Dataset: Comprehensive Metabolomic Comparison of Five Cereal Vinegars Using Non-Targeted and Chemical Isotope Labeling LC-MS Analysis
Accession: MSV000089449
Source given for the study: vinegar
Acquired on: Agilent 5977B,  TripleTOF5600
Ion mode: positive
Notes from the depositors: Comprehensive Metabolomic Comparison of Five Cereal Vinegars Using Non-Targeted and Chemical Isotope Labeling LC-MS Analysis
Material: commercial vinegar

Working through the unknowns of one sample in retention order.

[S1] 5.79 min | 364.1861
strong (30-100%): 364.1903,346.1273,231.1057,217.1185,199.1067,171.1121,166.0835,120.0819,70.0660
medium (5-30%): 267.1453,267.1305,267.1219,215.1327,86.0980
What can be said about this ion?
By mass alone: 120.0819 C8H10N+, 70.0660 C4H8N+. Often a marker: 120.0819 (phenylalanine immonium), 70.0660 (proline immonium); isomers are possible.

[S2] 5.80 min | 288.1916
strong (30-100%): 175.1084 [C7H15N2O3+],86.0966 [C5H12N+],72.0821
medium (5-30%): 288.1920 [C13H26N3O4+ precursor],243.1631,189.1223,175.0923,171.1096,157.0972 [C7H13N2O2+],143.1185 [C7H15N2O+],132.1013 [C6H14NO2+],129.0980,118.0885,55.0565
Which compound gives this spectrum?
C13H26N3O4+; most likely C13H25N3O4 as [M+H]+. No structure assigned. This scan alone may not settle the call. Confidence 0.93.
Possible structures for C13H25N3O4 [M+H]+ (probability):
  Val-Gly-Ile, CCC(C)C(NC(=O)CNC(=O)C(N)C(C)C)C(=O)O, p=0.32
  Val-Gly-Leu, CC(C)CC(NC(=O)CNC(=O)C(N)C(C)C)C(=O)O, p=0.08
  other, p=0.60

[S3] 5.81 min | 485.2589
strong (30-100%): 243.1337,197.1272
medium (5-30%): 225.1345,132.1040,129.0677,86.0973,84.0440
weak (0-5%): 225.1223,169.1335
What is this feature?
Ion formula probably C22H37N4O8+.

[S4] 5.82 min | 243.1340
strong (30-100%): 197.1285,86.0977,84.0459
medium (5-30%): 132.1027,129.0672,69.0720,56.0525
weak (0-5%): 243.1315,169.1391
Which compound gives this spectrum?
The ion is C11H19N2O4+. This scan alone may not settle the call.

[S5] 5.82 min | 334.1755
strong (30-100%): 169.1009 [C13H13+],141.1024 [C7H13N2O+],70.0674
medium (5-30%): 172.0893,166.0874 [C9H12NO2+],120.0785,56.0565
weak (0-5%): 237.1321,216.8946,191.1202,174.1361,169.0882,72.0805 [C4H10N+]
Which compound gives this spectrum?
The ion is C17H24N3O4+. Confidence 1.00.

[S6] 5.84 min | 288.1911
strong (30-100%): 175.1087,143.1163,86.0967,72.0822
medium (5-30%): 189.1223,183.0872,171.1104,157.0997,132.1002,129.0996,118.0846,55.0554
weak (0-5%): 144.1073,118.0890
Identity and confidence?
The ion is C13H26N3O4+. This scan alone may not settle the call.

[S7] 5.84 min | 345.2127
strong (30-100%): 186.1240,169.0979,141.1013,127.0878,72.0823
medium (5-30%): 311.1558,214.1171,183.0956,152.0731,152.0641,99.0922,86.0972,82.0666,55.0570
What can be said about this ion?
By mass alone: 99.0922 C5H11N2+, 86.0972 C5H12N+. Often a marker: 86.0972 (leucine or isoleucine immonium); isomers are possible.

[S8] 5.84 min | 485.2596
strong (30-100%): 243.1331 [C11H19N2O4+],197.1291 [C10H17N2O2+]
medium (5-30%): 448.9869,347.0718,132.1024 [C6H14NO2+],129.0657 [C5H9N2O2+],86.0989
weak (0-5%): 225.1217
Annotation?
Ion formula probably C22H37N4O8+. Confidence 0.90.

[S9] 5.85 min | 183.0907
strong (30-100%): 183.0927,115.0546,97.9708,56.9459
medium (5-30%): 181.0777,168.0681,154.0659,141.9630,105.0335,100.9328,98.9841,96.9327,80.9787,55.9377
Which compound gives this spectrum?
Ion formula probably C12H11N2+. This scan alone may not settle the call. Some main peaks are unassigned, so the spectrum may be mixed.

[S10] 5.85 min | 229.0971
strong (30-100%): 183.0916 [C12H11N2+ (loss of CH2O2)]
medium (5-30%): 229.0974 [C13H13N2O2+ precursor],182.0845 [C12H10N2+•],181.0764 [C12H9N2+ (loss of CH4O2)],168.0689 [C11H8N2+•],167.0620,154.0651 [C11H8N+ (loss of C2H5NO2)],142.0659 [C10H8N+ (loss of C3H5NO2)],140.0502 [C10H6N+ (loss of C3H7NO2)],115.0550 [C9H7+]
weak (0-5%): 156.0811,146.0595,141.0587,128.0614
Annotation?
Tentatively CC1=NC(C(=O)O)Cc2c1[nH]c1ccccc21 (C13H12N2O2, [M+H]+). Confidence 0.70.
Possible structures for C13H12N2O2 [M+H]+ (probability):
  CC1=NC(C(=O)O)Cc2c1[nH]c1ccccc21, p=0.70
  other, p=0.30

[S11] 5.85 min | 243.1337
strong (30-100%): 197.1297 [C10H17N2O2+ (loss of CH2O2)],86.0975 [C5H12N+],84.0454 [C4H6NO+]
medium (5-30%): 169.1355,132.0996,129.0656 [C5H9N2O2+],69.0709 [C5H9+],56.0519
weak (0-5%): 141.0668 [C6H9N2O2+],57.0644
What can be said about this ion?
The ion is C11H19N2O4+. This scan alone may not settle the call. Confidence 0.98.

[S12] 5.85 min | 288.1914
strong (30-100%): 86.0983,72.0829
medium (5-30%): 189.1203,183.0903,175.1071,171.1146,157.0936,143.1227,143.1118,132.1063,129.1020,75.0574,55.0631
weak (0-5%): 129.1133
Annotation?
The ion is C13H26N3O4+. This scan alone may not settle the call. Some main peaks are unassigned, so the spectrum may be mixed.

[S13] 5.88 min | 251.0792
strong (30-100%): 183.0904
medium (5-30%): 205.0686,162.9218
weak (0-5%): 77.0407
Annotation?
Ion formula probably C13H12N2NaO2+. Confidence 0.60.

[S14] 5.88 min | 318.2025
strong (30-100%): 173.1299,159.1136 [C7H15N2O2+],86.0963 [C5H12N+],72.0833
medium (5-30%): 187.1041,114.0967,114.0894,60.0468
weak (0-5%): 231.1795,87.0635,87.0565,55.0556
What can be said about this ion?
C14H28N3O5+; most likely C14H27N3O5 as [M+H]+. No structure assigned. Class: Carboxylic acids and derivatives. This scan alone may not settle the call. Confidence 0.92.
Possible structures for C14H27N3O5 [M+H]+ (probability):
  Ser-Val-Leu, CC(C)CC(NC(=O)C(NC(=O)C(N)CO)C(C)C)C(=O)O, p=0.11
  Ser-Leu-Val, CC(C)CC(NC(=O)C(N)CO)C(=O)NC(C(=O)O)C(C)C, p=0.05
  Ser-Val-Ile, CCC(C)C(NC(=O)C(NC(=O)C(N)CO)C(C)C)C(=O)O, p=0.04
  other, p=0.80

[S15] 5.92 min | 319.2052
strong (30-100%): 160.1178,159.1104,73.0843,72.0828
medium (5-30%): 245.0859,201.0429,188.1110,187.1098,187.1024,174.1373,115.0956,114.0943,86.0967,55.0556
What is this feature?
Ion formula probably C14H28N3O5+. The selected precursor is its M+1 isotope peak.

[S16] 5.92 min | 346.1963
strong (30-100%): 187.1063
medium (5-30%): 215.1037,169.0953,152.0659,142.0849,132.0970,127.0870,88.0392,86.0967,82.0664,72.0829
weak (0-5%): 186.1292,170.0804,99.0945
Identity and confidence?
Ion formula probably C15H28N3O6+. The call may need more than this one scan.

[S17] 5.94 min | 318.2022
strong (30-100%): 159.1122 [C7H15N2O2+],72.0827
medium (5-30%): 187.1062,173.1303,132.1004,114.0926,87.0555 [C3H7N2O+],86.0974 [C5H12N+],60.0480
weak (0-5%): 205.1161,201.1227,70.0302,55.0576
Which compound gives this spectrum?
C14H28N3O5+; most likely C14H27N3O5 as [M+H]+. No structure assigned. This scan alone may not settle the call. Confidence 0.92.
Possible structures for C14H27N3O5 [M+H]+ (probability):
  Ser-Val-Leu, CC(C)CC(NC(=O)C(NC(=O)C(N)CO)C(C)C)C(=O)O, p=0.11
  Ser-Leu-Val, CC(C)CC(NC(=O)C(N)CO)C(=O)NC(C(=O)O)C(C)C, p=0.05
  Ser-Val-Ile, CCC(C)C(NC(=O)C(NC(=O)C(N)CO)C(C)C)C(=O)O, p=0.04
  other, p=0.80

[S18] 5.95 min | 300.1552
strong (30-100%): 132.1036,86.0975 [C5H12N+]
medium (5-30%): 189.1224,169.0568,144.1009,143.1180 [C7H15N2O+],141.0665 [C6H9N2O2+],113.0742,96.0444 [C5H6NO+],84.0457
weak (0-5%): 284.0390,201.1109,171.1094,56.0506
What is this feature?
Ion formula probably C13H22N3O5+. The call may need more than this one scan. Confidence 0.69.

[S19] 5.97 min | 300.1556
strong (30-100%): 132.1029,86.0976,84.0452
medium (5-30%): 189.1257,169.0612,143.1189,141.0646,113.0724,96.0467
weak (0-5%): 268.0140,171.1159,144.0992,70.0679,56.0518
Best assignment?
By mass alone: 169.0612 C7H9N2O3+, 143.1189 C7H15N2O+, 132.1029 C6H14NO2+, 84.0452 C4H6NO+. Often a marker: 84.0452 (glutamate or glutamine fragment); isomers are possible.

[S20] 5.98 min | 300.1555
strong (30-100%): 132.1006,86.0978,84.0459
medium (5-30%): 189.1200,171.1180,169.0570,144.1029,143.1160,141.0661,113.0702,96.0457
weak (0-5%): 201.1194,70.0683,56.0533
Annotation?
Ion formula probably C13H22N3O5+. The call may need more than this one scan.

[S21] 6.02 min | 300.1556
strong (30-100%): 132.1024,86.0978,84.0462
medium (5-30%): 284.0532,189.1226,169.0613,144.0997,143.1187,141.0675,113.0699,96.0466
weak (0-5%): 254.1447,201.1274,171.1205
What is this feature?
Ion formula probably C13H22N3O5+. The call may need more than this one scan.

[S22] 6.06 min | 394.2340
strong (30-100%): 213.1599 [C11H21N2O2+],185.1644 [C10H21N2O+],86.0977,72.0825
medium (5-30%): 281.1520 [C17H19N3O+•],182.0761,165.0557 [C9H9O3+],157.1704 [C9H21N2+],136.0715 [C3H10N3O3+],123.0505,69.0731
weak (0-5%): 190.9884,120.0881,55.0585
Annotation?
Tentatively Leu-Val-Tyr, CC(C)CC(N)C(=O)NC(C(=O)NC(Cc1ccc(O)cc1)C(=O)O)C(C)C or a related isomer (C20H31N3O5, [M+H]+). This scan alone may not settle the call. Confidence 0.51.

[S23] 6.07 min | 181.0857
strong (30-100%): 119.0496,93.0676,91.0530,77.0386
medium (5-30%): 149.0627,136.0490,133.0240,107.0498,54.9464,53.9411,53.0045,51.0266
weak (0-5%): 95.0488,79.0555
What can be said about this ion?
C10H13O3+; most likely C10H12O3 as [M+H]+. No structure assigned.

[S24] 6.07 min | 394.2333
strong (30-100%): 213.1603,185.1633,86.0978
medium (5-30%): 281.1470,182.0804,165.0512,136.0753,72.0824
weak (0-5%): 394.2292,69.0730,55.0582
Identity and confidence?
The ion is C20H32N3O5+. This scan alone may not settle the call.

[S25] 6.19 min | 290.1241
strong (30-100%): 226.1093,198.1121 [C10H16NO3+ (loss of C2H4O4)],180.0957,170.1185 [C9H16NO2+],154.1254,124.1057,115.0396 [C5H7O3+],114.0549 [C5H8NO2+],97.0276 [C5H5O2+]
medium (5-30%): 180.1052,168.0989,128.0702 [C6H10NO2+],124.0428,86.0975 [C5H12N+]
What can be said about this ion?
C12H20NO7+; most likely C12H19NO7 as [M+H]+. No structure assigned. Class: Carboxylic acids and derivatives. This scan alone may not settle the call. Confidence 0.90.

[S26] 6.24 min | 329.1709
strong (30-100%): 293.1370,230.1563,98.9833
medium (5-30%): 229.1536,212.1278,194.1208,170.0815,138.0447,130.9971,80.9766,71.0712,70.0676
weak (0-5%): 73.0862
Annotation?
Ion formula probably C18H26NaO4+. Another ion of the same compound would help confirm this. Some main peaks are unassigned, so the spectrum may be mixed.

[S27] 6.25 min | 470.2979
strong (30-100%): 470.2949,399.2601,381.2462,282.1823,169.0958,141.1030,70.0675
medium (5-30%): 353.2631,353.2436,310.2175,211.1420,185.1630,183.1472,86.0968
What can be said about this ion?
By mass alone: 141.1030 C7H13N2O+, 86.0968 C5H12N+. Often a marker: 86.0968 (leucine or isoleucine immonium); isomers are possible.

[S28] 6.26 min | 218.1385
strong (30-100%): 200.1280 [C10H18NO3+ (loss of H2O)]
medium (5-30%): 156.1078,131.0050,112.9961,84.0824,82.9810,72.0870,70.0644 [C4H8N+]
weak (0-5%): 164.1175,152.1059,70.0744,69.0709,56.9714
Annotation?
The ion is C10H20NO4+. This scan alone may not settle the call. Confidence 0.92.

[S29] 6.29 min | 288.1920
strong (30-100%): 129.1021 [C6H13N2O+],72.0826
medium (5-30%): 157.0940,132.1027 [C6H14NO2+],86.0976 [C5H12N+],55.0558
weak (0-5%): 172.8594
Best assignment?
C13H26N3O4+; most likely C13H25N3O4 as [M+H]+. No structure assigned. This scan alone may not settle the call. Confidence 0.86.
Possible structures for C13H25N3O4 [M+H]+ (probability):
  Val-Gly-Ile, CCC(C)C(NC(=O)CNC(=O)C(N)C(C)C)C(=O)O, p=0.11
  Val-Gly-Leu, CC(C)CC(NC(=O)CNC(=O)C(N)C(C)C)C(=O)O, p=0.09
  Gly-Val-Leu, CC(C)CC(NC(=O)C(NC(=O)CN)C(C)C)C(=O)O, p=0.03
  other, p=0.77
